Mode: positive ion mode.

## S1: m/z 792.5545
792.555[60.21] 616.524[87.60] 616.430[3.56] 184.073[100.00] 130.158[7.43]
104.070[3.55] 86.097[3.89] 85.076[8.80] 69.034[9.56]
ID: Losses from the precursor: C6H8O6 to 616.524. Low-mass fragments fit 130.158 C8H20N+, 85.076 C4H9N2+, 69.034 C4H5O+. Retention time: 22.7 min.

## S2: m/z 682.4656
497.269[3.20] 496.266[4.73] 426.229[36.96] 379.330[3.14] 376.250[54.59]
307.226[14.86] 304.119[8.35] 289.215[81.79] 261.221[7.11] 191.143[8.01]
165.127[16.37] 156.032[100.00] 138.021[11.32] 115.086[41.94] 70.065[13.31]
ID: Low-mass fragments fit 115.086 C5H11N2O+, 70.065 C4H8N+. Retention time: 24.0 min.

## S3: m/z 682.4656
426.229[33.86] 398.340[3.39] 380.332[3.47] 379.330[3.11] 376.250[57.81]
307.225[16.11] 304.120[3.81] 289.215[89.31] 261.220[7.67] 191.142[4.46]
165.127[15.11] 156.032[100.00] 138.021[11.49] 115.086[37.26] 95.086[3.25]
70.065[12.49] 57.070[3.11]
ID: Low-mass fragments fit 115.086 C5H11N2O+, 70.065 C4H8N+. Retention time: 22.8 min.

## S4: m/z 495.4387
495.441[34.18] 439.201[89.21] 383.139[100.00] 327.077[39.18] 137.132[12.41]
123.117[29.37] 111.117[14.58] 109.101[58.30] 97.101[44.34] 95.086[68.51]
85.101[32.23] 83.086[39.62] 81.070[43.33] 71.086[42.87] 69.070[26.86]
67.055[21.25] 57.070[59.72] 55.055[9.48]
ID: The ion is C31H59O4+. Possibly formed in the source. Confidence 0.93. Retention time: 23.7 min.
Annotated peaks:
55.055 C4H7+
57.070 C4H9+
67.055 C5H7+
69.070 C5H9+
71.086 C5H11+
81.070 C6H9+
83.086 C6H11+
85.101 C6H13+
95.086 C7H11+
97.101 C7H13+
109.101 C8H13+
111.117 C8H15+
123.117 C9H15+
137.132 C10H17+
495.441 precursor

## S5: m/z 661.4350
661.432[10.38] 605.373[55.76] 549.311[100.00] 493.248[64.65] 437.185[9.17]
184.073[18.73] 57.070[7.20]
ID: Ranked ion formulas (unconfirmed): C42H62O4P+ (96% of fragment height). Top candidate: [M+H]+ of C42H61O4P. Assuming C42H62O4P+: fragment formulas: 605.373 C38H54O4P+, 549.311 C34H46O4P+, 493.248 C30H38O4P+, 437.185 C26H30O4P+, 57.070 C4H9+. Retention time: 22.9 min.

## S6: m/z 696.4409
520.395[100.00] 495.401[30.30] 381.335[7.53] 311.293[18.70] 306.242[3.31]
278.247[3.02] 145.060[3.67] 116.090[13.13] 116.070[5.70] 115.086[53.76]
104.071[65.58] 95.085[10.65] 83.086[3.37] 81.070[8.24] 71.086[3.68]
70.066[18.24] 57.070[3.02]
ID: Low-mass fragments fit 116.070 C5H10NO2+, 115.086 C5H11N2O+, 104.071 C4H10NO2+, 95.085 C7H11+, 81.070 C6H9+, 70.066 C4H8N+. Often a marker: 70.066 (proline immonium); isomers are possible. Retention time: 22.9 min.

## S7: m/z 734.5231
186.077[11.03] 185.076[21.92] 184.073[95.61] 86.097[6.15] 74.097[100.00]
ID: Low-mass fragments fit 86.097 C5H12N+, 74.097 C4H12N+. Retention time: 22.9 min.

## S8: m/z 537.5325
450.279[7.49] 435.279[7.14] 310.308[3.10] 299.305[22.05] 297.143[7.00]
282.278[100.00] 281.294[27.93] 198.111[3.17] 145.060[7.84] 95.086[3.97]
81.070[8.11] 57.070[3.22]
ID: [M+H]+ of C34H68N2O2; a weak lead is N-[2-(hexadecanoylamino)ethyl]hexadecanamide, CCCCCCCCCCCCCCCC(=O)NCCNC(=O)CCCCCCCCCCCCCCC or something close to it. Likely class: Fatty Acyls. Confidence 0.69. Retention time: 23.0 min.
Annotated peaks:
81.070 C6H9+
281.294 C18H37N2+
282.278 C18H36NO+
299.305 C18H39N2O+
Possible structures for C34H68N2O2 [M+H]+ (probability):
N-[2-(hexadecanoylamino)ethyl]hexadecanamide, CCCCCCCCCCCCCCCC(=O)NCCNC(=O)CCCCCCCCCCCCCCC 0.69
2-hexyl-N-[2-(2-hexyldecanoylamino)ethyl]decanamide, CCCCCCCCC(CCCCCC)C(=O)NCCNC(=O)C(CCCCCC)CCCCCCCC 0.04
other 0.27

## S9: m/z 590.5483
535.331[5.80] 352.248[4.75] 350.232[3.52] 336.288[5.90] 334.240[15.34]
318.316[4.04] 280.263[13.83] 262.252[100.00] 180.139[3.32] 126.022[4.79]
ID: Ranked ion formulas (unconfirmed): C38H72NO3+ (48% of fragment height). Top candidate: [M+H]+ of C38H71NO3. Assuming C38H72NO3+: assigned ions: 336.288 C21H38NO2+, 318.316 C22H40N+, 280.263 C18H34NO+, 262.252 C18H32N+. Retention time: 23.3 min.

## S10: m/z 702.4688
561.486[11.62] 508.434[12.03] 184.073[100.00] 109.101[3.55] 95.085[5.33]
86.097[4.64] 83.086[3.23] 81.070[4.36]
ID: Low-mass fragments fit 95.085 C7H11+. Ranked ion formulas (unconfirmed): C36H68N3O8S+ (94% of fragment height). Retention time: 23.8 min.

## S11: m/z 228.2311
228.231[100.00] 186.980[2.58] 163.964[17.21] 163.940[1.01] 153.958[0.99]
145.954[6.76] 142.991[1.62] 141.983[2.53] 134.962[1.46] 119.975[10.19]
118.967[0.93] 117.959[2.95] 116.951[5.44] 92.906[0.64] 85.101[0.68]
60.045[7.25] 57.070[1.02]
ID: Likely inorganic or metal-containing ion. Confidence 0.80. Retention time: 23.3 min.

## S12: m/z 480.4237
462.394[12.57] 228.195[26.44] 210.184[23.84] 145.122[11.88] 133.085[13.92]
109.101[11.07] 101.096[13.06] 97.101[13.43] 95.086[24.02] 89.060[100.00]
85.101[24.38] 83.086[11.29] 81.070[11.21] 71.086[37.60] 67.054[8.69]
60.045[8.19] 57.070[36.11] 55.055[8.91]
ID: Ion formula probably C26H58NO6+. This scan alone may not settle the call. Confidence 0.61. Retention time: 23.3 min.
Annotated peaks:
55.055 C4H7+
57.070 C4H9+
67.054 C5H7+
71.086 C5H11+
81.070 C6H9+
83.086 C6H11+
85.101 C6H13+
95.086 C7H11+
97.101 C7H13+
101.096 C6H13O+
109.101 C8H13+
145.122 C8H17O2+
210.184 C13H24NO+
228.195 C13H26NO2+

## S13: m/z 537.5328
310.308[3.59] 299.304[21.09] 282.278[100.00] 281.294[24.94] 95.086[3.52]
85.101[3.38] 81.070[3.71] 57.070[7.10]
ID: Likely N-[2-(hexadecanoylamino)ethyl]hexadecanamide, CCCCCCCCCCCCCCCC(=O)NCCNC(=O)CCCCCCCCCCCCCCC or a close isomer (C34H68N2O2, [M+H]+). Likely class: Fatty Acyls. Confidence 0.71. Retention time: 23.7 min.
Annotated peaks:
57.070 C4H9+
281.294 C18H37N2+
282.278 C18H36NO+
Possible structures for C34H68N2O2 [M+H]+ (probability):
N-[2-(hexadecanoylamino)ethyl]hexadecanamide, CCCCCCCCCCCCCCCC(=O)NCCNC(=O)CCCCCCCCCCCCCCC 0.71
2-hexyl-N-[2-(2-hexyldecanoylamino)ethyl]decanamide, CCCCCCCCC(CCCCCC)C(=O)NCCNC(=O)C(CCCCCC)CCCCCCCC 0.04
other 0.25

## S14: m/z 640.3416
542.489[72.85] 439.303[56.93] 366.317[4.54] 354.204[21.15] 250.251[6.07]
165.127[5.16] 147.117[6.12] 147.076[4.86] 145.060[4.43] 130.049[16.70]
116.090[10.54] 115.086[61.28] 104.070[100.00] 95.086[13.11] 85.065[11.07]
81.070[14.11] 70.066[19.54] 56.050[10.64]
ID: Low-mass fragments fit 147.117 C11H15+, 130.049 C5H8NO3+, 115.086 C5H11N2O+, 104.070 C4H10NO2+, 95.086 C7H11+, 85.065 C5H9O+, 81.070 C6H9+, 70.066 C4H8N+, 56.050 C3H6N+. Often a marker: 70.066 (proline immonium); isomers are possible. Retention time: 22.7 min.

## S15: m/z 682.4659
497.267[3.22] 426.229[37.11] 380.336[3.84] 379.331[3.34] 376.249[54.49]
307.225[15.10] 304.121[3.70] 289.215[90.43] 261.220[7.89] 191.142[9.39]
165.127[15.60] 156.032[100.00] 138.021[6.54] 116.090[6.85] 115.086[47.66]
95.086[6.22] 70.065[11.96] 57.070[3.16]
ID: Low-mass fragments fit 115.086 C5H11N2O+, 95.086 C7H11+, 70.065 C4H8N+. Retention time: 23.3 min.

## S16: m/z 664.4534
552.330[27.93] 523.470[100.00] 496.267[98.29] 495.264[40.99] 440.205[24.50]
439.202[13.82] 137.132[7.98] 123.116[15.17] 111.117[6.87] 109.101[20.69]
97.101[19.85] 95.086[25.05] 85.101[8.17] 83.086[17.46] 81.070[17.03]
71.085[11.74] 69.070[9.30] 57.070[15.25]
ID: The ion is C42H64O4P+. What was isolated is the M+1 isotope of that ion. Retention time: 22.7 min.

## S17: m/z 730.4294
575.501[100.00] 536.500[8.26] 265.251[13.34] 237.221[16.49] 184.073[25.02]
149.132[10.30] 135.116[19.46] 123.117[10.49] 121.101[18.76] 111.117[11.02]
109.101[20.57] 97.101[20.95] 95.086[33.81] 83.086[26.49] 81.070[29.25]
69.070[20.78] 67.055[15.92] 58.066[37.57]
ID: Low-mass fragments fit 149.132 C11H17+, 135.116 C10H15+, 123.117 C9H15+, 121.101 C9H13+, 111.117 C8H15+, 109.101 C8H13+, 97.101 C7H13+, 95.086 C7H11+, 83.086 C6H11+, 81.070 C6H9+, 69.070 C5H9+, 67.055 C5H7+, 58.066 C3H8N+. Retention time: 22.5 min.

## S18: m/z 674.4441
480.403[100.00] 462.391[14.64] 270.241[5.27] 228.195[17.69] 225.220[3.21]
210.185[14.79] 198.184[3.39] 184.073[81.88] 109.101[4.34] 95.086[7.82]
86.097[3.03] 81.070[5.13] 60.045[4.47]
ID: Low-mass fragments fit 95.086 C7H11+, 81.070 C6H9+. Retention time: 23.6 min.

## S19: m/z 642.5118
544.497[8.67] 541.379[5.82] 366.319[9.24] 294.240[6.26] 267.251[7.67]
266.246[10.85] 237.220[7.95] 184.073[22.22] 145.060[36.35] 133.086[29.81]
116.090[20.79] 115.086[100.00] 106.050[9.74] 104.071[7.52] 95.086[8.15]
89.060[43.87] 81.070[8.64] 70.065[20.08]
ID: Low-mass fragments fit 133.086 C6H13O3+, 115.086 C5H11N2O+, 106.050 C3H8NO3+, 104.071 C4H10NO2+, 95.086 C7H11+, 89.060 C4H9O2+, 81.070 C6H9+, 70.065 C4H8N+. Often a marker: 133.086 (polyethylene glycol unit), 89.060 (polyethylene glycol unit), 70.065 (proline immonium); isomers are possible. Retention time: 23.0 min.

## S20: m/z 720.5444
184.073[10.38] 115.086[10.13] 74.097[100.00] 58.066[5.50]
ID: Low-mass fragments fit 115.086 C5H11N2O+, 74.097 C4H12N+, 58.066 C3H8N+. Retention time: 23.6 min.

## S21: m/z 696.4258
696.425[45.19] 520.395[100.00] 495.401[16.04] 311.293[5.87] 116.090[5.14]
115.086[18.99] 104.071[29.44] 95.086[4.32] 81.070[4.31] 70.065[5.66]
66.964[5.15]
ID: Losses from the precursor: C6H8O6 to 520.395. Low-mass fragments fit 115.086 C5H11N2O+, 104.071 C4H10NO2+, 70.065 C4H8N+. Retention time: 22.5 min.

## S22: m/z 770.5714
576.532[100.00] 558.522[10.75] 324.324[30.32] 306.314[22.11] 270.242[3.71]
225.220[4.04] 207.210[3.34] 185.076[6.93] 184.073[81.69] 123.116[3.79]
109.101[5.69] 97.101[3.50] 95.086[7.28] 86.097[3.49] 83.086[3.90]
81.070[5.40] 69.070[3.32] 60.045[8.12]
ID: Low-mass fragments fit 109.101 C8H13+, 95.086 C7H11+, 81.070 C6H9+, 60.045 C2H6NO+. Retention time: 22.8 min.

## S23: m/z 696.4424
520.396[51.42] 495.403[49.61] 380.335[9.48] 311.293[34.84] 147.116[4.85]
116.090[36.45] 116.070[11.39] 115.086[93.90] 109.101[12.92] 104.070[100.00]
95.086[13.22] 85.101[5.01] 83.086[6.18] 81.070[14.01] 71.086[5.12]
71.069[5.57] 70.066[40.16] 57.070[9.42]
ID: Low-mass fragments fit 116.070 C5H10NO2+, 115.086 C5H11N2O+, 109.101 C8H13+, 104.070 C4H10NO2+, 95.086 C7H11+, 85.101 C6H13+, 83.086 C6H11+, 81.070 C6H9+, 71.086 C5H11+, 70.066 C4H8N+, 57.070 C4H9+. Often a marker: 70.066 (proline immonium); isomers are possible. Retention time: 23.5 min.

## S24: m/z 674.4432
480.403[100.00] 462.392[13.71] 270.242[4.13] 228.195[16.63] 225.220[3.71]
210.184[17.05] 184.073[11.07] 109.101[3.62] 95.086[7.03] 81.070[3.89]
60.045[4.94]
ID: Ranked ion formulas (unconfirmed): C35H64NO11+ (100% of fragment height). Top candidate: [M+NH4]+ of C35H60O11. Assuming C35H64NO11+: peaks explained: 480.403 C29H54NO4+, 462.392 C29H52NO3+, 270.242 C16H32NO2+, 228.195 C13H26NO2+, 210.184 C13H24NO+, 95.086 C7H11+. Retention time: 22.7 min.

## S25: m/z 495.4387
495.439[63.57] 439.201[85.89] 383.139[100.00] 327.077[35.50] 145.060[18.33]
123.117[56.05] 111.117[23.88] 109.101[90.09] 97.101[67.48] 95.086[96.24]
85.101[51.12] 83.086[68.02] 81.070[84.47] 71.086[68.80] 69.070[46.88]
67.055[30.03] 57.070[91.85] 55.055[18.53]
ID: Ion formula probably C31H59O4+. Possibly formed in the source. Confidence 0.88. Retention time: 23.2 min.
Annotated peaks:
55.055 C4H7+
57.070 C4H9+
67.055 C5H7+
69.070 C5H9+
71.086 C5H11+
81.070 C6H9+
83.086 C6H11+
85.101 C6H13+
95.086 C7H11+
97.101 C7H13+
109.101 C8H13+
111.117 C8H15+
123.117 C9H15+
495.439 precursor

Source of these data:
Organism or sample type: Limimaricola aestuariicola
MS platform: Q Exactive Plus
Preparation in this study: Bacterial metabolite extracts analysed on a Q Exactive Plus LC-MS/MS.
This injection: setting: Wadden Sea isolate; material: bacterial metabolite extract
Project: microbeMASST submission MPI Bremen
MassIVE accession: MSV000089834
